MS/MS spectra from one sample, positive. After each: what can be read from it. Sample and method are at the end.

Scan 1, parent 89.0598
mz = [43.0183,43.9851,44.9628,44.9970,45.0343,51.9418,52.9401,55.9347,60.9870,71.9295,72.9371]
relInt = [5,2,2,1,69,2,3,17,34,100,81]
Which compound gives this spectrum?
Tentative composition C4H9O2+. Much of the strong signal is not assigned to this ion.

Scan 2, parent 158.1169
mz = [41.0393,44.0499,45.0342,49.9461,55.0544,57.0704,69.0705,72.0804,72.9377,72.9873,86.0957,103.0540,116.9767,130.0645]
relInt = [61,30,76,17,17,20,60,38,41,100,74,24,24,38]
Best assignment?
Tentative composition C8H16NO2+.
Assigned peaks: 86.0957: C5H12N+ (C3H4O2 lost) | 72.0804: C4H10N+ (C4H6O2 lost) | 69.0705: C5H9+ (C3H7NO2 lost) | 57.0704: C4H9+ | 55.0544: C4H7+ | 45.0342: C2H5O+ | 44.0499: C2H6N+ | 41.0393: C3H5+

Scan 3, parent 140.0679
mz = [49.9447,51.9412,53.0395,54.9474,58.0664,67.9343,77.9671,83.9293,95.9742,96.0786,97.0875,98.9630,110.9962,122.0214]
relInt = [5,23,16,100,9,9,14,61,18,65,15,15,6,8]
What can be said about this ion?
Mass differences fit CO2 to 96.0786.

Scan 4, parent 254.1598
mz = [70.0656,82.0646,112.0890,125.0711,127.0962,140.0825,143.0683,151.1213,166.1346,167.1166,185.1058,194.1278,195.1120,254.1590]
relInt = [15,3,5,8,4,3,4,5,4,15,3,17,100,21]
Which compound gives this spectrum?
[M+H]+ of C11H19N5O2; a weak lead is Verpacamide A, NC(N)=NCCCC1NC(=O)C2CCCN2C1=O or something close to it. Class: Carboxylic acids and derivatives.
Candidates for C11H19N5O2 [M+H]+, with the chance of each: Verpacamide A, NC(N)=NCCCC1NC(=O)C2CCCN2C1=O 0.56 | not listed 0.44
Assigned peaks: 254.1590: precursor | 195.1120: C10H15N2O2+ (CH5N3 lost) | 194.1278: C10H16N3O+ (CH4N2O lost) | 167.1166: C9H15N2O+ (C2H5N3O lost) | 125.0711: C6H9N2O+ | 70.0656: C4H8N+

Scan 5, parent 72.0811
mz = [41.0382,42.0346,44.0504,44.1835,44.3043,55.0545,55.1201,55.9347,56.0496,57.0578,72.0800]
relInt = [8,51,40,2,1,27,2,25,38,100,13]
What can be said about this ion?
Tentative composition C4H10N+.
Assigned peaks: 72.0800: precursor | 56.0496: C3H6N+ (CH4 lost) | 55.0545: C4H7+ (NH3 lost) | 44.0504: C2H6N+ (C2H4 lost) | 42.0346: C2H4N+ (C2H6 lost) | 41.0382: C3H5+ (CH5N lost)

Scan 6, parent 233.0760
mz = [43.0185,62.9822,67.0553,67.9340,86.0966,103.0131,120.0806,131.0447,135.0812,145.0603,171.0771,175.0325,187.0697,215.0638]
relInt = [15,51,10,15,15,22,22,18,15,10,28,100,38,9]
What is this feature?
Mass differences fit CH2O2 to 187.0697. By mass alone: 120.0806 C8H10N+, 67.0553 C5H7+, 43.0185 C2H3O+. Often a marker: 120.0806 (phenylalanine immonium); isomers are possible.

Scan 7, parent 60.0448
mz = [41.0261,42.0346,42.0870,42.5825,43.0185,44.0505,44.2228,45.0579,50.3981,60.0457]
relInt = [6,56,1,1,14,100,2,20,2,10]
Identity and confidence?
Composition C2H6NO+; not identified further.

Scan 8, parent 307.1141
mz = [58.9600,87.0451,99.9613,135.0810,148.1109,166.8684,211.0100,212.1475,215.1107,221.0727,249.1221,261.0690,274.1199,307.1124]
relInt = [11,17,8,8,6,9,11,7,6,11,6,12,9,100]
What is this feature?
By mass alone: 135.0810 C9H11O+, 87.0451 C4H7O2+.

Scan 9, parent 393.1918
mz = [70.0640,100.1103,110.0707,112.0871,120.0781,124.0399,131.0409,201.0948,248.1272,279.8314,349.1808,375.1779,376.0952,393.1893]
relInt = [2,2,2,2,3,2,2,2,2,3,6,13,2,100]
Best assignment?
By mass alone: 124.0399 C6H6NO2+, 70.0640 C4H8N+. Often a marker: 70.0640 (proline immonium); isomers are possible.

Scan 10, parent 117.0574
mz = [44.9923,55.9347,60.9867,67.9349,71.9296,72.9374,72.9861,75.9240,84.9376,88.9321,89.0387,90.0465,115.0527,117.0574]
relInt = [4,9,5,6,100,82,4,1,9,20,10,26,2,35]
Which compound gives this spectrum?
Mass differences fit HCN to 90.0465. By mass alone: 89.0387 C7H5+.

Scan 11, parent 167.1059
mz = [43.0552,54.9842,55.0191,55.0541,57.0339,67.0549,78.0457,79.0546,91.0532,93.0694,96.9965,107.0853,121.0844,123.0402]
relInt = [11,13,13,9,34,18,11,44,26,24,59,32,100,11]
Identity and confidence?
Composition C10H15O2+; not identified further.
Assigned peaks: 107.0853: C8H11+ (C2H4O2 lost) | 93.0694: C7H9+ (C3H6O2 lost) | 91.0532: C7H7+ (C3H8O2 lost) | 79.0546: C6H7+ (C4H8O2 lost) | 78.0457: C6H6+• | 67.0549: C5H7+ | 57.0339: C3H5O+ | 55.0541: C4H7+ | 43.0552: C3H7+

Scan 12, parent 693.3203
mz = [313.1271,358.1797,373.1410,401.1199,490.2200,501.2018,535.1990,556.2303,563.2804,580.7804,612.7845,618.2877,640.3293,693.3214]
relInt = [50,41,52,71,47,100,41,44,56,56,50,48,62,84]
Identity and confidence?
Mass differences fit C2H5NO2 to 618.2877.

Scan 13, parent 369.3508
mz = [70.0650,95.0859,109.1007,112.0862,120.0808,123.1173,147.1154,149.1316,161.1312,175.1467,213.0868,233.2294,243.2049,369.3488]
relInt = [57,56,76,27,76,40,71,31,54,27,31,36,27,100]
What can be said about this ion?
By mass alone: 123.1173 C9H15+, 120.0808 C8H10N+, 109.1007 C8H13+, 95.0859 C7H11+, 70.0650 C4H8N+. Often a marker: 120.0808 (phenylalanine immonium), 70.0650 (proline immonium); isomers are possible.

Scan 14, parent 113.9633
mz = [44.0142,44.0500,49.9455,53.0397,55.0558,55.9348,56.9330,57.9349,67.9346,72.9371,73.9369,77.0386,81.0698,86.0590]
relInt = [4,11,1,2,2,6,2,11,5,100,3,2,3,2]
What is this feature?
Likely inorganic or metal-containing ion.

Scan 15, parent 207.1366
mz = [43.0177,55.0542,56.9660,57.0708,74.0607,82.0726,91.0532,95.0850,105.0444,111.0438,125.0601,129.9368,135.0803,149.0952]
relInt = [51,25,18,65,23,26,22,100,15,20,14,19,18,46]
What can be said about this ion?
By mass alone: 125.0601 C7H9O2+, 95.0850 C7H11+, 74.0607 C3H8NO+, 57.0708 C4H9+, 55.0542 C4H7+, 43.0177 C2H3O+.

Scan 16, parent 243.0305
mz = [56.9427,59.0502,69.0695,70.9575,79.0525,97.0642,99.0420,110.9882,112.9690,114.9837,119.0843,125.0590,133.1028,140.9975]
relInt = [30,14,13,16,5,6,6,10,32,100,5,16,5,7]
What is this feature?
Likely inorganic or metal-containing ion.

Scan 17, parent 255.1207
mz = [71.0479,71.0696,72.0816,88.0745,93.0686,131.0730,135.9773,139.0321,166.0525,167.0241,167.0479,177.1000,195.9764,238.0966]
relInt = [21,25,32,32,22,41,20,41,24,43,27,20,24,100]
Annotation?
Mass differences fit C6H10O5 to 93.0686. By mass alone: 88.0745 C4H10NO+, 72.0816 C4H10N+.

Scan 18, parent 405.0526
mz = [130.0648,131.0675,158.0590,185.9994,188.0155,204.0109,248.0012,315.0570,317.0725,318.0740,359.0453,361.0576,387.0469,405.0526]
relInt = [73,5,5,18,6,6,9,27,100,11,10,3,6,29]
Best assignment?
Candidate ion formulas, none certain: C21H13N2O5S+ (82% of fragment height). By mass alone: 130.0648 C9H8N+. Often a marker: 130.0648 (indole methylene); isomers are possible.

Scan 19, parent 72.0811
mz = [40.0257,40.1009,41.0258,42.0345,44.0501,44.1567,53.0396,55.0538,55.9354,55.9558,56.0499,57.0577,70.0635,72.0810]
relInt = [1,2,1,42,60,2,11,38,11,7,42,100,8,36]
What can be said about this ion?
Ion C4H10N+, likely [M+H]+ of C4H9N; structure open.
Assigned peaks: 72.0810: precursor | 56.0499: C3H6N+ (CH4 lost) | 55.0538: C4H7+ (NH3 lost) | 44.0501: C2H6N+ (C2H4 lost) | 42.0345: C2H4N+ (C2H6 lost)

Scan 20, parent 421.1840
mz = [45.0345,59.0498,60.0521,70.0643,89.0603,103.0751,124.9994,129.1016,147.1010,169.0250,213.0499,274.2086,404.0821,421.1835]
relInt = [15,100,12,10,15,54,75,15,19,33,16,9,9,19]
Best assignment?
By mass alone: 89.0603 C4H9O2+, 70.0643 C4H8N+, 59.0498 C3H7O+, 45.0345 C2H5O+.

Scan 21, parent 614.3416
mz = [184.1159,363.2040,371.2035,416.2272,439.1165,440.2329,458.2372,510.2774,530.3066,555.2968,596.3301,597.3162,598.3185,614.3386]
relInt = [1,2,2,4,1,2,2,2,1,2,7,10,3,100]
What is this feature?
Mass differences fit NH3 to 597.3162, H2O to 596.3301.

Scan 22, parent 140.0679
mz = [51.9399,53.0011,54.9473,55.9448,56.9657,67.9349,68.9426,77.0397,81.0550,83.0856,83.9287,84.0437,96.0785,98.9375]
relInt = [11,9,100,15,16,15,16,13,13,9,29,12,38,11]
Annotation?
Tentative composition C5H11NNaO2+. This spectrum alone may not be enough to confirm it. Much of the strong signal is not assigned to this ion.

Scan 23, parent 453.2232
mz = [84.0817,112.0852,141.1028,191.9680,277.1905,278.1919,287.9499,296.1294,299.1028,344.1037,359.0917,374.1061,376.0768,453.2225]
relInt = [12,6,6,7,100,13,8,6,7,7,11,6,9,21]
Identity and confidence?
Tentative composition C22H33N2O8+.
Assigned peaks: 453.2225: precursor | 277.1905: C16H25N2O2+ | 141.1028: C7H13N2O+ | 84.0817: C5H10N+

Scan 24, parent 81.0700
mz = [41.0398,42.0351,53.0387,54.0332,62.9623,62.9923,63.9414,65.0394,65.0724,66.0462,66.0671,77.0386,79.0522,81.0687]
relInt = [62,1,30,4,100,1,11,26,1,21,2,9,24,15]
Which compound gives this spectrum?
Tentative composition C6H9+. This spectrum alone may not be enough to confirm it.
Assigned peaks: 81.0687: precursor | 65.0394: C5H5+ (CH4 lost) | 53.0387: C4H5+ (C2H4 lost) | 41.0398: C3H5+ (C3H4 lost)

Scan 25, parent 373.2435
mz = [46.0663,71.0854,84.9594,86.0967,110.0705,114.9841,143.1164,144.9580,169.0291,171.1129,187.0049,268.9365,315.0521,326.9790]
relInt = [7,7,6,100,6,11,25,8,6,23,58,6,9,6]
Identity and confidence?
Tentative composition C17H33N4O5+.
Candidates for C17H32N4O5 [M+H]+, with the chance of each: CCC(C)C(NC(=O)CN)C(=O)NC(CC(C)C)C(=O)NC(C)C(=O)O 0.15 | not listed 0.85
Assigned peaks: 171.1129: C8H15N2O2+ | 143.1164: C7H15N2O+ | 110.0705: C5H8N3+ | 86.0967: C5H12N+ | 71.0854: C5H11+ | 46.0663: C2H8N+

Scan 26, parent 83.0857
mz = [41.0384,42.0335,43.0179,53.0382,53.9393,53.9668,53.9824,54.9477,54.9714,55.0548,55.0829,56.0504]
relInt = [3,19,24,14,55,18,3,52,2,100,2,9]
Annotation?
Tentative composition C6H11+. This spectrum alone may not be enough to confirm it. Much of the strong signal is not assigned to this ion.

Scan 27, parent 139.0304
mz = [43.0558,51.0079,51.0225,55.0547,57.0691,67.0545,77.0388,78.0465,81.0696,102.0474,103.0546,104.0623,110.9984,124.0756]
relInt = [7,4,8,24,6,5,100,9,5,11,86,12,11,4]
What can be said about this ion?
Tentative composition C8H8Cl+.
Candidates for C8H7Cl [M+H]+, with the chance of each: 2-Chlorostyrene, C=Cc1ccccc1Cl 0.07 | ClC12C3C=CC1C2C=C3 (in silico) 0.05 | ClC1=CC2C=CC1C=C2 (in silico) 0.04 | not listed 0.84
Assigned peaks: 110.9984: C6H4Cl+ (C2H4 lost) | 104.0623: C8H8+• | 103.0546: C8H7+ (HCl lost) | 77.0388: C6H5+ (C2H3Cl lost) | 67.0545: C5H7+ (C3HCl lost) | 55.0547: C4H7+ (C4HCl lost) | 51.0225: C4H3+ (C4H5Cl lost)

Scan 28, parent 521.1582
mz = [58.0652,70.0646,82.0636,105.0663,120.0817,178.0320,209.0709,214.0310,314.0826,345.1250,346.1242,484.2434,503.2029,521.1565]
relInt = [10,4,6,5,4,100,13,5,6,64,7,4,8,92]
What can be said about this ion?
Tentative composition C24H29N2O9S+.
Candidates for C24H28N2O9S [M+H]+, with the chance of each: CNCCN1C(=O)C(O)C(c2ccc(OC3OC(C(=O)O)C(O)C(O)C3O)cc2)Sc2ccccc21 (in silico) 0.11 | not listed 0.89
Assigned peaks: 521.1565: precursor | 346.1242: C22H20NOS+ | 345.1250: C18H21N2O3S+ | 314.0826: C17H16NO3S+ | 214.0310: C12H8NOS+ | 209.0709: C13H9N2O+ | 178.0320: C9H8NOS+ | 120.0817: C8H10N+ | 105.0663: C3H9N2O2+ | 70.0646: C4H8N+ | 58.0652: C3H8N+

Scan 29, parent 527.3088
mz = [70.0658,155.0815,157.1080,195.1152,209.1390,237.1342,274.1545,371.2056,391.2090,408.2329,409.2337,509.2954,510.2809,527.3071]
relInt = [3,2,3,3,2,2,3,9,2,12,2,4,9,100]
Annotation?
Candidate ion formulas, none certain: C25H43N4O8+ (100% of fragment height). Mass differences fit NH3 to 510.2809, H2O to 509.2954. By mass alone: 70.0658 C4H8N+. Often a marker: 70.0658 (proline immonium); isomers are possible.

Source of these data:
Organism or sample type: Homo sapiens
Instrument: 6545 Q-TOF LC/MS
Study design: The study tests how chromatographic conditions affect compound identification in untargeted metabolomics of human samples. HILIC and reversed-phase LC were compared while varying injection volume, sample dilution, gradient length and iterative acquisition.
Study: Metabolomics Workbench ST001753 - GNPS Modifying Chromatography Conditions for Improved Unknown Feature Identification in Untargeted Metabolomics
